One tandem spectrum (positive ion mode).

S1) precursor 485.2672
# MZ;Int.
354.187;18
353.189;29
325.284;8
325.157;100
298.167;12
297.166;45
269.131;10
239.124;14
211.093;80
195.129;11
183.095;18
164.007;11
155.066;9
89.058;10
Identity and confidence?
Ion formula probably C24H41N2O6S+. (p = 0.58). tR 129 s.
Assigned peaks: 155.066 C3H11N2O5+ | 211.093 C6H15N2O6+ | 239.124 C8H19N2O6+ | 269.131 C13H21N2O2S+ | 297.166 C16H25O5+ | 325.157 C16H25N2O3S+ | 325.284 C19H37N2O2+
Possible structures for C24H40N2O6S [M+H]+ (probability): C#CCOCCOCCOCCOCCCC(=O)CCCCC1SCC2NC(=O)N(CC)C21: 39% | something else: 61%

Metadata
Source: Antarctic bacteria
Mass spectrometer: Agilent QTOF
Study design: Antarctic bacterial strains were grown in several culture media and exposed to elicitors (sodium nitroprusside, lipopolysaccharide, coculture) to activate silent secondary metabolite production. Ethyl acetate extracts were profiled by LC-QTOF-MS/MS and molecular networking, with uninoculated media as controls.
Sample metadata: medium: CGA; treatment: sodium nitroprusside (SNP)
Project: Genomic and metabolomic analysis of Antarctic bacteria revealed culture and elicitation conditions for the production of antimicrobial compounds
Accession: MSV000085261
